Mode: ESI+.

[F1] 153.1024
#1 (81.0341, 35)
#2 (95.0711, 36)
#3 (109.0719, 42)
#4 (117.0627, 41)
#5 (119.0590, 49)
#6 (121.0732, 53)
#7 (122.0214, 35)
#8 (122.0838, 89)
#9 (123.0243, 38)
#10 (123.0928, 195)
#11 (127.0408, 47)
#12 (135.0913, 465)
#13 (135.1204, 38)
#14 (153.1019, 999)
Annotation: Likely formula C8H12N2O ([M+H]+, ion C8H13N2O+). A better scan would help confirm this. It comes off at 1.7 min.
Peaks:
  81.0341 = C5H5O+ loss of C3H8N2
  119.0590 = C7H7N2+ loss of CH6O
  122.0838 = C7H10N2+•
  135.0913 = C8H11N2+ loss of H2O
  153.1019 = C8H13N2O+ precursor

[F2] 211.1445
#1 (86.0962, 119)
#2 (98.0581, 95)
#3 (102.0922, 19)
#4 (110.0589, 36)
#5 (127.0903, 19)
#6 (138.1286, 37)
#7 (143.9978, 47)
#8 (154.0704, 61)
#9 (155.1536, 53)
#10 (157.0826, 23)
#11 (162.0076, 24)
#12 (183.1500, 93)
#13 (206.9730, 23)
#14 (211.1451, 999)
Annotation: [M+H]+ of C11H18N2O2; a weak lead is Cyclo(proline-leucine), CC(C)CC1NC(=O)C2CCCN2C1=O or something close to it. It comes off at 1.8 min.

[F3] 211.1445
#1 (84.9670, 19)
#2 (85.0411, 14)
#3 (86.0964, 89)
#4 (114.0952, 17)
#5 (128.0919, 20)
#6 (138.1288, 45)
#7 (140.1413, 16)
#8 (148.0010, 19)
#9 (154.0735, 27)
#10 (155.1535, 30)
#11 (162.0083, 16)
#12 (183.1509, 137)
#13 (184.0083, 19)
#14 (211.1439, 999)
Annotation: Likely formula C11H18N2O2 ([M+H]+, ion C11H19N2O2+). It comes off at 1.8 min.

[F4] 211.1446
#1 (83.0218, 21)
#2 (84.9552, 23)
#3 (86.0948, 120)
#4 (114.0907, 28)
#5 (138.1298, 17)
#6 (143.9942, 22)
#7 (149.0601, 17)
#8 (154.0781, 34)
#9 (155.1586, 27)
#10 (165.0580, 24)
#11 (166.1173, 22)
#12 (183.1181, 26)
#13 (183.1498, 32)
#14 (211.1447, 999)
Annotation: Ion formula probably C11H19N2O2+. It comes off at 1.8 min.

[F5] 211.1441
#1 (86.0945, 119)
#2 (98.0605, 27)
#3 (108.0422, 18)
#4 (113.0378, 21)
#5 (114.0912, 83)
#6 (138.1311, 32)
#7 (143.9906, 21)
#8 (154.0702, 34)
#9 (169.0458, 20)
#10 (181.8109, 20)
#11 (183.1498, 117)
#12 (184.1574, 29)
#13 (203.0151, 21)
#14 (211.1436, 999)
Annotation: Ion formula C11H19N2O2+; adduct and structure open. It comes off at 1.9 min.

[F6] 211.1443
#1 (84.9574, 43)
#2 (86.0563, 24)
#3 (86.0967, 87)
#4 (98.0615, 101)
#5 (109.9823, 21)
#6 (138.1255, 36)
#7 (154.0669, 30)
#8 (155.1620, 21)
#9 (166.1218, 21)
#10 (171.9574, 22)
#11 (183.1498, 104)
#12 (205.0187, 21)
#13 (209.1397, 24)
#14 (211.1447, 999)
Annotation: [M+H]+ of C11H18N2O2; a weak lead is Cyclo(proline-leucine), CC(C)CC1NC(=O)C2CCCN2C1=O or something close to it. It comes off at 1.9 min.

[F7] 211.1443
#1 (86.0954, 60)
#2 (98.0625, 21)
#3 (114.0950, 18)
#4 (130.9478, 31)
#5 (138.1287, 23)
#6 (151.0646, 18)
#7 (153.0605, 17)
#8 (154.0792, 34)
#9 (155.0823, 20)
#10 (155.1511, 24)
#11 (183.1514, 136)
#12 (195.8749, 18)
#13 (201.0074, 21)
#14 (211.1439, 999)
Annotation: Ion formula C11H19N2O2+; adduct and structure open. It comes off at 1.9 min.

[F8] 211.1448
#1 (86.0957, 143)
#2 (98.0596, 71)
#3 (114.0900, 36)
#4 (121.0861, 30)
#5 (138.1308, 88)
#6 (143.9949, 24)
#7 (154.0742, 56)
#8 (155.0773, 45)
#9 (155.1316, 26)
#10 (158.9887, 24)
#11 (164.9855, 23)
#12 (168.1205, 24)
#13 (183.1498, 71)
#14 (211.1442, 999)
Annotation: [M+H]+ of C11H18N2O2; a weak lead is Cyclo(proline-leucine), CC(C)CC1NC(=O)C2CCCN2C1=O or something close to it. It comes off at 2.0 min.

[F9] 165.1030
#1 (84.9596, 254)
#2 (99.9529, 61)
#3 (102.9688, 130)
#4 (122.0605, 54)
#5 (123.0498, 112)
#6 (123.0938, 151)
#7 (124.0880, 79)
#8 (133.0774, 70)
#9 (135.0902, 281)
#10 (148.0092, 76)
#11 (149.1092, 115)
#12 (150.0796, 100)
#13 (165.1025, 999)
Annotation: Ion formula probably C9H13N2O+. A better scan would help confirm this. It comes off at 2.0 min.

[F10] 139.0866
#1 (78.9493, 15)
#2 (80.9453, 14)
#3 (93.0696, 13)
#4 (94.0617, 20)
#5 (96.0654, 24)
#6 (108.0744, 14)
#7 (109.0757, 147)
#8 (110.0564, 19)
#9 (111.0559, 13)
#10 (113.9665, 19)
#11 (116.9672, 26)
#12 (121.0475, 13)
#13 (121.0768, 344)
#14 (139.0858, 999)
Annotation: Likely formula C7H10N2O ([M+H]+, ion C7H11N2O+). A better scan would help confirm this. It comes off at 2.1 min.
Peaks:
  109.0757 = C6H9N2+ loss of CH2O
  121.0768 = C7H9N2+ loss of H2O
  139.0858 = C7H11N2O+ precursor
Structure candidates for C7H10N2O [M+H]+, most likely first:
  (3-amino-5-methyl-4-pyridinyl)methanol, Cc1cncc(N)c1CO: 0.24
  3-(2-methyl-1H-imidazol-5-yl)prop-2-en-1-ol, Cc1ncc(C=CCO)[nH]1: 0.10
  [(2-methyl-3-pyridinyl)amino]methanol, Cc1ncccc1NCO: 0.03
  something else: 0.63

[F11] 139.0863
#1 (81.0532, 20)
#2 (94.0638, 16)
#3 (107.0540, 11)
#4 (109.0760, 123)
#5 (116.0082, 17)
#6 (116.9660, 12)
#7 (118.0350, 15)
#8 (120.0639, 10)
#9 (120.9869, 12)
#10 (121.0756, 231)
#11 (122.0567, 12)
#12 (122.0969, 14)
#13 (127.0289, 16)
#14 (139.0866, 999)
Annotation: Likely formula C7H10N2O ([M+H]+, ion C7H11N2O+). A better scan would help confirm this. It comes off at 2.1 min.
Peaks:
  94.0638 = C6H8N+ loss of CH3NO
  109.0760 = C6H9N2+ loss of CH2O
  121.0756 = C7H9N2+ loss of H2O
  139.0866 = C7H11N2O+ precursor

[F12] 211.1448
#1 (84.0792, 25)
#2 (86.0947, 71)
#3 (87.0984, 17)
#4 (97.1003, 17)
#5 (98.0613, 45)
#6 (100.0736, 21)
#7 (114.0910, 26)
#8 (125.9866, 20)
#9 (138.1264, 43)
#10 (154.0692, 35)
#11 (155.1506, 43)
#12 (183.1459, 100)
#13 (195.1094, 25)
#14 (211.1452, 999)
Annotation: Ion formula C11H19N2O2+; adduct and structure open. It comes off at 2.1 min.

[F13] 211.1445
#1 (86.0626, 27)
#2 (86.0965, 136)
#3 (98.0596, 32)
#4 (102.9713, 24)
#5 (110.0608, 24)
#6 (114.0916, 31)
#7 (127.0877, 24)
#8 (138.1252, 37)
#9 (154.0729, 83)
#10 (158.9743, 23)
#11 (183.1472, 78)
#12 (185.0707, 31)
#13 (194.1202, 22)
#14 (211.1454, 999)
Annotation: Ranked ion formulas (unconfirmed): C11H19N2O2+, score 0.88. Top candidate: [M+H]+ of C11H18N2O2. Under C11H19N2O2+: peaks explained: 183.1472 C10H19N2O+, 114.0916 C6H12NO+, 110.0608 C6H8NO+, 98.0596 C5H8NO+, 86.0965 C5H12N+. It comes off at 2.1 min.

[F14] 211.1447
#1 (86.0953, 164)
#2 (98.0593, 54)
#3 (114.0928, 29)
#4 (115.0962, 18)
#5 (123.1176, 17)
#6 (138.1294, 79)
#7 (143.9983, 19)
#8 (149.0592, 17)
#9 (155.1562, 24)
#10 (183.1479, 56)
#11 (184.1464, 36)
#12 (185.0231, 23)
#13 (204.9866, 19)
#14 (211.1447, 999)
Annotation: [M+H]+ of C11H18N2O2; a weak lead is Cyclo(proline-leucine), CC(C)CC1NC(=O)C2CCCN2C1=O or something close to it. Likely class: Carboxylic acids and derivatives. It comes off at 2.1 min.
Peaks:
  86.0953 = C5H12N+
  98.0593 = C5H8NO+
  123.1176 = C9H15+ loss of C2H4N2O2
  183.1479 = C10H19N2O+ loss of CO
  211.1447 = C11H19N2O2+ precursor
Structure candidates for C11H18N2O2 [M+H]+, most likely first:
  Cyclo(proline-leucine), CC(C)CC1NC(=O)C2CCCN2C1=O: 0.32
  CCCCC1NC(=O)C2CCCN2C1=O: 0.04
  something else: 0.64

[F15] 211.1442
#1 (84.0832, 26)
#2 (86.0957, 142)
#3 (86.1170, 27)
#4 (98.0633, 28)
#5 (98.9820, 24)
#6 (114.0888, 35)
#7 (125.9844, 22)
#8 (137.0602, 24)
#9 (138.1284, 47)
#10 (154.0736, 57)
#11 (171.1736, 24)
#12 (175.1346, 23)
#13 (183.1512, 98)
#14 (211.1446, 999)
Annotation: [M+H]+ of C11H18N2O2; a weak lead is Cyclo(proline-leucine), CC(C)CC1NC(=O)C2CCCN2C1=O or something close to it. It comes off at 2.1 min.

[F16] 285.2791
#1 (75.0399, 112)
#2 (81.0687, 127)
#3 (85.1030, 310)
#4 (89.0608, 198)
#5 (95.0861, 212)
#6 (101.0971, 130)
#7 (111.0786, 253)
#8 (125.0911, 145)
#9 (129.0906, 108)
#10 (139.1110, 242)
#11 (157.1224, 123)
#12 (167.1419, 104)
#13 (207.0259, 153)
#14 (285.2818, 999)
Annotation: Small ions: 157.1224 C9H17O2+. It comes off at 2.2 min.

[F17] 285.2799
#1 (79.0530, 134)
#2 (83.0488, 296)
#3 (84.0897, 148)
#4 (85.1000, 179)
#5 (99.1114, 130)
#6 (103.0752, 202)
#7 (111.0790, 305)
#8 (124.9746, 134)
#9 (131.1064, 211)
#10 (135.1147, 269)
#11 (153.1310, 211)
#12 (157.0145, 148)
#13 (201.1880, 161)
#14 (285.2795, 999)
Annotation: Ion formula probably C18H37O2+. It comes off at 2.2 min.

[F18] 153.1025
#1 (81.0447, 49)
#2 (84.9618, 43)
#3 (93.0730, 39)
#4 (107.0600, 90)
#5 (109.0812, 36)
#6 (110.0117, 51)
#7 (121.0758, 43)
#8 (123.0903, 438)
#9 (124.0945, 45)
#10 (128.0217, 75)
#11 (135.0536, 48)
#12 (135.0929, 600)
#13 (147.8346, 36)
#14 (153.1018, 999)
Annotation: Ion formula C8H13N2O+; adduct and structure open. A better scan would help confirm this. It comes off at 2.2 min.

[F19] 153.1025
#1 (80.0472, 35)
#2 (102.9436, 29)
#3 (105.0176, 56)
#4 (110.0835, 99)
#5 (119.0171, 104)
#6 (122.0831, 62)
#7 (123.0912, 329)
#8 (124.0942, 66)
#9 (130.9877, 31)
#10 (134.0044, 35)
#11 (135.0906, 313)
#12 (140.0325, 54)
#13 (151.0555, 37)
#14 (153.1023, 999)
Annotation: Likely formula C8H12N2O ([M+H]+, ion C8H13N2O+). A better scan would help confirm this. It comes off at 2.2 min.
Peaks:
  122.0831 = C7H10N2+•
  123.0912 = C7H11N2+ loss of CH2O
  135.0906 = C8H11N2+ loss of H2O
  153.1023 = C8H13N2O+ precursor

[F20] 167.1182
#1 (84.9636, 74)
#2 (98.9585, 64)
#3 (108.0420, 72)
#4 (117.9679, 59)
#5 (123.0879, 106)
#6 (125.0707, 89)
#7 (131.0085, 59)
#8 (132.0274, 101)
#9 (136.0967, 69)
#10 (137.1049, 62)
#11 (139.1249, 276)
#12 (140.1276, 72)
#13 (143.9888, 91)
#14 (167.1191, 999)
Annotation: Mass differences fit C3H6 to 125.0707. It comes off at 2.3 min.

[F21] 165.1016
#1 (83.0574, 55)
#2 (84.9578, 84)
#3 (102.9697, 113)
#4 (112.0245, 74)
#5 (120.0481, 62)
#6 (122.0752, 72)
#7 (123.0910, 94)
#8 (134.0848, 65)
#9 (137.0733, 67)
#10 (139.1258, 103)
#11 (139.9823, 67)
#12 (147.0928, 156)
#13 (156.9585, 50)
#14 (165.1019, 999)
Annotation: Ion formula probably C9H13N2O+. It comes off at 2.3 min.

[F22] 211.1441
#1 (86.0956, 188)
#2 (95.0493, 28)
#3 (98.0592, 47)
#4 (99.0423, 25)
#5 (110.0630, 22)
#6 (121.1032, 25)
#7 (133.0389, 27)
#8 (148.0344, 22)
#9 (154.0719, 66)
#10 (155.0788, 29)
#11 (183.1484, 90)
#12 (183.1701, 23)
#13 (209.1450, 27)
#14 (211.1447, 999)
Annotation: Ion formula C11H19N2O2+; adduct and structure open. It comes off at 2.4 min.

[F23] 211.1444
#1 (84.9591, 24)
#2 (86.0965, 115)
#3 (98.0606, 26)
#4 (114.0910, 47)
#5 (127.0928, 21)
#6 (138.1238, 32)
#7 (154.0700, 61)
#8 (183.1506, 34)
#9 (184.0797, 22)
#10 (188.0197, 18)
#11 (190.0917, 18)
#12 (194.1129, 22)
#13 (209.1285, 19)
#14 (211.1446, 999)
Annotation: [M+H]+ of C11H18N2O2; a weak lead is Cyclo(proline-leucine), CC(C)CC1NC(=O)C2CCCN2C1=O or something close to it. It comes off at 2.4 min.

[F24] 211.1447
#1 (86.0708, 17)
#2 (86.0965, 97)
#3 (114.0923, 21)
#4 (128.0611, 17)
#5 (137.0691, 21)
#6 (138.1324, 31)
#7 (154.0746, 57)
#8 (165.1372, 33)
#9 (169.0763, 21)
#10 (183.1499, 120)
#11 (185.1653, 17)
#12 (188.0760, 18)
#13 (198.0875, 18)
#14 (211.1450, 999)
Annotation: [M+H]+ of C11H18N2O2; a weak lead is Cyclo(proline-leucine), CC(C)CC1NC(=O)C2CCCN2C1=O or something close to it. It comes off at 2.4 min.

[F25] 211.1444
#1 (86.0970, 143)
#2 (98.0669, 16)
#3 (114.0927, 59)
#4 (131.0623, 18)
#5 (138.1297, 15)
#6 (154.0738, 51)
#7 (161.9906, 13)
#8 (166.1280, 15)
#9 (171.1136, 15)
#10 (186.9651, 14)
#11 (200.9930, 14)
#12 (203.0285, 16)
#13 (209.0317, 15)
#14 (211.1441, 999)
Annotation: Likely formula C11H18N2O2 ([M+H]+, ion C11H19N2O2+). It comes off at 2.6 min.
Peaks:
  86.0970 = C5H12N+
  154.0738 = C7H10N2O2+•
  171.1136 = C8H15N2O2+ loss of C3H4
  211.1441 = C11H19N2O2+ precursor
Structure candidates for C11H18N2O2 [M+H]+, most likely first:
  Cyclo(proline-leucine), CC(C)CC1NC(=O)C2CCCN2C1=O: 0.08
  CCCCC1NC(=O)C2CCCN2C1=O: 0.06
  something else: 0.86

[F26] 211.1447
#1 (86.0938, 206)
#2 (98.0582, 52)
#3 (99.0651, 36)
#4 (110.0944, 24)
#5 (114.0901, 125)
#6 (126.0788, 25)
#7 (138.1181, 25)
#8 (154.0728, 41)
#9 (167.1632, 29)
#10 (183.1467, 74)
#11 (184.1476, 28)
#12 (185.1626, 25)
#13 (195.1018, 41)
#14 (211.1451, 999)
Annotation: Ion formula probably C11H19N2O2+. It comes off at 2.7 min.

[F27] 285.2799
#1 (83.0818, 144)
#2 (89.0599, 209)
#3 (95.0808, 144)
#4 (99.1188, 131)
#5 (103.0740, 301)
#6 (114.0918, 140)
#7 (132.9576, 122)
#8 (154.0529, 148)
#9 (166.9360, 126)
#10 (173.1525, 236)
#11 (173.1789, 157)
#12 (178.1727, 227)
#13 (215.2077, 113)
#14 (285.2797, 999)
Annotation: Ion formula probably C18H37O2+. It comes off at 2.7 min.

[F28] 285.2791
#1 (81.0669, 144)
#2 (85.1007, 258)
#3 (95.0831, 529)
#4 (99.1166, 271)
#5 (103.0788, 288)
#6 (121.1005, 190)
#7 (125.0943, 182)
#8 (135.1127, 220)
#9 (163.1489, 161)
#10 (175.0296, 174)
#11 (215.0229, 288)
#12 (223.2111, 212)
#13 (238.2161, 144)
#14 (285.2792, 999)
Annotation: Ion formula probably C18H37O2+. Some main peaks are unassigned, so the spectrum may be mixed. It comes off at 2.7 min.

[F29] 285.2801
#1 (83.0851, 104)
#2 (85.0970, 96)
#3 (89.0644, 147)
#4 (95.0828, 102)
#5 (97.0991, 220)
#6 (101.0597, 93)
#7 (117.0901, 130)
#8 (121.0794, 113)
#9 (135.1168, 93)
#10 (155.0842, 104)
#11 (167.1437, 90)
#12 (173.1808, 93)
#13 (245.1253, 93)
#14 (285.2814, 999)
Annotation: Small ions: 83.0851 C6H11+. It comes off at 2.7 min.

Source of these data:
Instrument: maXis
Method: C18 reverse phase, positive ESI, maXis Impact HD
Run type: blank
Project: HMP cultures full set
